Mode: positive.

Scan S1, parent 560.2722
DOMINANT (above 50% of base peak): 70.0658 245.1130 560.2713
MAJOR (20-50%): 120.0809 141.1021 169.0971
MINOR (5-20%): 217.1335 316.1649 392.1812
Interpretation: Main product ions: 392.1812 C19H26N3O6+, 245.1130 C10H17N2O5+, 169.0971 C8H13N2O2+, 141.1021 C7H13N2O+, 120.0809 C8H10N+, 70.0658 C4H8N+. [M+H]+ of C27H37N5O8; probably CC(N)C(=O)N1CCCC1C(=O)NC(Cc1ccccc1)C(=O)N1CCCC1C(=O)NC(CCC(=O)O)C(=O)O or a near isomer. Likely class: Polypeptides. Energy setting: 30.
Ranked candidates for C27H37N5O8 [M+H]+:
  0.77 CC(N)C(=O)N1CCCC1C(=O)NC(Cc1ccccc1)C(=O)N1CCCC1C(=O)NC(CCC(=O)O)C(=O)O
  0.23 other

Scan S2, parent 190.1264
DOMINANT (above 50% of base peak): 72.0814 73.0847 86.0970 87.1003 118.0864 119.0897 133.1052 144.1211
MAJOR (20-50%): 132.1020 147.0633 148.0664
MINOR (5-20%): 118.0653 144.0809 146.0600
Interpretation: Losses from the precursor: CH2O2 to 144.1211. Ion formula probably C8H17N2O3+. What was isolated is the M+1 isotope of that ion. Energy setting: 30.

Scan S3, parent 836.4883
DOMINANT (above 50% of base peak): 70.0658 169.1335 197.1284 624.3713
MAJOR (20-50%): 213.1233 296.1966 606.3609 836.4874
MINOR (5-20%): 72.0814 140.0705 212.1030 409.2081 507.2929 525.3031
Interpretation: Assigned ions: 624.3713 C29H50N7O8+, 197.1284 C10H17N2O2+, 169.1335 C9H17N2O+, 70.0658 C4H8N+. Ion C39H66N9O11+, likely [M+H]+ of C39H65N9O11; structure open. Energy setting: 30.

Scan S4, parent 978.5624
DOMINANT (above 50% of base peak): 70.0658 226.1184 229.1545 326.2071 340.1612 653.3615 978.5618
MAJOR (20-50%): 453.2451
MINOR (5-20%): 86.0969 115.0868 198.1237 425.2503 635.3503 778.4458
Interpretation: Main product ions: 326.2071 C16H28N3O4+, 229.1545 C11H21N2O3+, 226.1184 C10H16N3O3+, 70.0658 C4H8N+. Ion C45H76N11O13+, likely [M+H]+ of C45H75N11O13; structure open. Energy setting: 30.

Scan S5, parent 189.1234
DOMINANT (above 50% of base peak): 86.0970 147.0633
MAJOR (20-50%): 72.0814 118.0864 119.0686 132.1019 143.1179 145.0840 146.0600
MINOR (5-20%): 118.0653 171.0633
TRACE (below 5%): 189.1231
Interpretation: Losses from the precursor: CH2O2 to 143.1179. Peaks explained: 143.1179 C7H15N2O+, 132.1019 C6H14NO2+, 118.0864 C5H12NO2+, 118.0653 C8H8N+, 86.0970 C5H12N+, 72.0814 C4H10N+. The ion is C8H17N2O3+. Likely class: Carboxylic acids and derivatives. Energy setting: 30.

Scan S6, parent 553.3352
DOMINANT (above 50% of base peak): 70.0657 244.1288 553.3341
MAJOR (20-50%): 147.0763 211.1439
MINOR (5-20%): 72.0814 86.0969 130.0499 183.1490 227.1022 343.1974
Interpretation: [M+H]+ of C26H44N6O7; a weak lead is CC(C)CC(N)C(=O)N1CCCC1C(=O)NC(C(=O)N1CCCC1C(=O)NC(CCC(N)=O)C(=O)O)C(C)C or something close to it. Energy setting: 30.
Ranked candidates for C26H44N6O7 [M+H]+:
  0.55 CC(C)CC(N)C(=O)N1CCCC1C(=O)NC(C(=O)N1CCCC1C(=O)NC(CCC(N)=O)C(=O)O)C(C)C
  0.45 other

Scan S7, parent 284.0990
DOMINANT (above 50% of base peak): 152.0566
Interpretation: Losses from the precursor: C5H8O4 to 152.0566. Ion C10H14N5O5+, likely [M+H]+ of C10H13N5O5; structure open. Likely class: Purine nucleosides. Energy setting: 30.
Ranked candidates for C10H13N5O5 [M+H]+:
  0.28 Guanosine, Nc1nc2c(ncn2C2OC(CO)C(O)C2O)c(=O)[nH]1
  0.04 Crotonoside, Nc1nc(O)nc2c1ncn2C1OC(CO)C(O)C1O
  0.68 other

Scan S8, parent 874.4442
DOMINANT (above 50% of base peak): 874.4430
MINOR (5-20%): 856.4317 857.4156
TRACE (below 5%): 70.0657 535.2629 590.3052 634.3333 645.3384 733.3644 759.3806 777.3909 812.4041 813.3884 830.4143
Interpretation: Ion C39H65KN9O11+, likely [M+K]+ of C39H65N9O11; structure open. This ion alone may not settle the call. Energy setting: 30.

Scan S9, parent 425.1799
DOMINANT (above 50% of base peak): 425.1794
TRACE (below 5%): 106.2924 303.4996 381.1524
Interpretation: The ion is C17H30KN4O6+. This ion alone may not settle the call. Energy setting: 30.

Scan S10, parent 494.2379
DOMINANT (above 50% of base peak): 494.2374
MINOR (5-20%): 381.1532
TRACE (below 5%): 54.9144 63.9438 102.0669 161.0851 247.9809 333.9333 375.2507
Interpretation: Ion C21H37KN5O6+, likely [M+K]+ of C21H37N5O6; structure open. This ion alone may not settle the call. Energy setting: 30.

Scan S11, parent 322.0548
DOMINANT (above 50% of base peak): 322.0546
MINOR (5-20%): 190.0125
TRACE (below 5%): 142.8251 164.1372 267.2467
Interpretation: Losses from the precursor: C5H8O4 to 190.0125. Ion C10H13KN5O5+, likely [M+K]+ of C10H13N5O5; structure open. This ion alone may not settle the call. Energy setting: 30.

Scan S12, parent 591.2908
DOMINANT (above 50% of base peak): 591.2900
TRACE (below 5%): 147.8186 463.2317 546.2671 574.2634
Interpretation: Losses from the precursor: NH3 to 574.2634. Ion C26H44KN6O7+, likely [M+K]+ of C26H44N6O7; structure open. This ion alone may not settle the call. Energy setting: 30.

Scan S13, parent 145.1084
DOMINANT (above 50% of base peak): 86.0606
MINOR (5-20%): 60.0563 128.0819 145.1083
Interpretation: Losses from the precursor: NH3 to 128.0819. Fragment formulas: 128.0819 C5H10N3O+, 86.0606 C4H8NO+. [M+H]+ of C5H12N4O, probably 4-guanidinobutanamide, NC(=O)CCCN=C(N)N. Energy setting: 30.
Ranked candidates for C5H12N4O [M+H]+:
  0.82 4-guanidinobutanamide, NC(=O)CCCN=C(N)N
  0.18 other

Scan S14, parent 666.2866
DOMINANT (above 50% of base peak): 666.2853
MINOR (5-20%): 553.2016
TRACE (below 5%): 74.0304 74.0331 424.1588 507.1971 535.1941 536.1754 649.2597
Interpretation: Ion C27H45KN7O10+, likely [M+K]+ of C27H45N7O10; structure open. This ion alone may not settle the call. Energy setting: 30.

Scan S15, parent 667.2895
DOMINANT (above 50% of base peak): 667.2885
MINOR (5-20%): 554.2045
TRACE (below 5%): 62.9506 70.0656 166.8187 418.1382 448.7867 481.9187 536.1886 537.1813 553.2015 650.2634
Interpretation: Losses from the precursor: NH3 to 650.2634. Low-mass fragments fit 70.0656 C4H8N+. Formula candidates: C35H44ClN4O7+, score 0.18. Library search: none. Energy setting: 30.

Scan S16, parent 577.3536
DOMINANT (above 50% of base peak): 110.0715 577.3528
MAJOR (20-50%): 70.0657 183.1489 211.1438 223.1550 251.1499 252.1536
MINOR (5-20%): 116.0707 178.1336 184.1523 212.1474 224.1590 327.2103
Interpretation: Ion C28H46N7O6+, likely [M+H]+ of C28H45N7O6; structure open. Likely class: Polypeptides. What was isolated is the M+1 isotope of that ion. Energy setting: 30.

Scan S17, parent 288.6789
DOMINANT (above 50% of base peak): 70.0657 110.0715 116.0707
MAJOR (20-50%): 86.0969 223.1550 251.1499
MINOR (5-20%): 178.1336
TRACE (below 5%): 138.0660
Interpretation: Low-mass fragments fit 86.0969 C5H12N+. Formula: undetermined. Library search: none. Energy setting: 30.

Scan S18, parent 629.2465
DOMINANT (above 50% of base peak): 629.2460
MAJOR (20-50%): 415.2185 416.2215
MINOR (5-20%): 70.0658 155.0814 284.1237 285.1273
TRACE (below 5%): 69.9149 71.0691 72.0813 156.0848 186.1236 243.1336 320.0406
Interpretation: Ion formula probably C29H39KN6NaO6+. This ion alone may not settle the call. Energy setting: 30.

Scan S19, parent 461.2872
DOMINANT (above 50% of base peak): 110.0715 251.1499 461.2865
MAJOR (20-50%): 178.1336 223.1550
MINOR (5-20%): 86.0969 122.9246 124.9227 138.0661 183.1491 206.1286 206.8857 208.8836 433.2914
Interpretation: Low-mass fragments fit 138.0661 C6H8N3O+, 110.0715 C5H8N3+, 86.0969 C5H12N+. Formula candidates: C23H37N6O4+, score 0.15. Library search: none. Energy setting: 30.

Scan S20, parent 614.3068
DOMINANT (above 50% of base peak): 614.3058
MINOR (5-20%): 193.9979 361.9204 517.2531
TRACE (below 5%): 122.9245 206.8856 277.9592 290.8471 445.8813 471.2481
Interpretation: Ion C28H45KN7O6+, likely [M+K]+ of C28H45N7O6; structure open. Likely class: Polypeptides. This ion alone may not settle the call. Energy setting: 30.

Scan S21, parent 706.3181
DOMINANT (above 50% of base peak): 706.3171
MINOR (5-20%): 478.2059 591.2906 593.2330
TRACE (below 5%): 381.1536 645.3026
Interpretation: Ion C30H49KN7O10+, likely [M+K]+ of C30H49N7O10; structure open. This ion alone may not settle the call. Energy setting: 30.

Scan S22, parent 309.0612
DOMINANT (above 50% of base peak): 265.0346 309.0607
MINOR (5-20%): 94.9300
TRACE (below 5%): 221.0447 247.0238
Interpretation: Formula candidates: C14H13O8+, score 0.31. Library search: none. Energy setting: 30.

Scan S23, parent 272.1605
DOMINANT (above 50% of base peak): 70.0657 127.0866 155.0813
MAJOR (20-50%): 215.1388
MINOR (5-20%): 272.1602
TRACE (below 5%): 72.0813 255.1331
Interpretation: Assigned ions: 215.1388 C10H19N2O3+, 155.0813 C7H11N2O2+, 127.0866 C6H11N2O+, 72.0813 C4H10N+, 70.0657 C4H8N+. [M+H]+ of C12H21N3O4; a weak lead is Gly-Pro-Val, CC(C)C(NC(=O)C1CCCN1C(=O)CN)C(=O)O or something close to it. Likely class: Polypeptides. Energy setting: 30.
Ranked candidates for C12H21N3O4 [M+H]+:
  0.68 Gly-Pro-Val, CC(C)C(NC(=O)C1CCCN1C(=O)CN)C(=O)O
  0.32 other

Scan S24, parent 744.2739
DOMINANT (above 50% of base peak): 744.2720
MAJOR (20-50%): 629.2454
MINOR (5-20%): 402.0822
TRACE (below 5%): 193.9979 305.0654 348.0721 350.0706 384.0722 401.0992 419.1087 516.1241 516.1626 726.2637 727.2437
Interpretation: Formula candidates: C37H43N3NaO12+, score 0.86. The first would be C37H43N3O12 as [M+Na]+. Assuming C37H43N3NaO12+: fragment formulas: 419.1087 C19H19N2O9+, 402.0822 C19H16NO9+. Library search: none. Energy setting: 30.

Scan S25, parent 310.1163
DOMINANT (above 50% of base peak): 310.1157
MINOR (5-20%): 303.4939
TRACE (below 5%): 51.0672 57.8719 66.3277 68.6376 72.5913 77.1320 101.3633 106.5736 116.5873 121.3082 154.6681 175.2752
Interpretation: The ion is C12H21KN3O4+. This ion alone may not settle the call. Energy setting: 30.

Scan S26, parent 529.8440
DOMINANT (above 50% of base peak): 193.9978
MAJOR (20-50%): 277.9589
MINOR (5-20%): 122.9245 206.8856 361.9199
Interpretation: Reads as inorganic or metal-containing ion. Energy setting: 30.

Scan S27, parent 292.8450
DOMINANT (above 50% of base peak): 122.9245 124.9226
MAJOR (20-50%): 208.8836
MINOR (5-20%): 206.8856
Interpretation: Reads as inorganic or metal-containing ion. Energy setting: 30.

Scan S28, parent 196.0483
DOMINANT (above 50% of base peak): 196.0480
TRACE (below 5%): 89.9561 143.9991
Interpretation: The ion is C6H11KN3O2+. This ion alone may not settle the call. Energy setting: 30.

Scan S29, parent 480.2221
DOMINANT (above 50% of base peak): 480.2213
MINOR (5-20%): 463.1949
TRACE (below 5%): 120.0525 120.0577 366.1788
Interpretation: Losses from the precursor: NH3 to 463.1949. Ion C20H35KN5O6+, likely [M+K]+ of C20H35N5O6; structure open. This ion alone may not settle the call. Energy setting: 30.
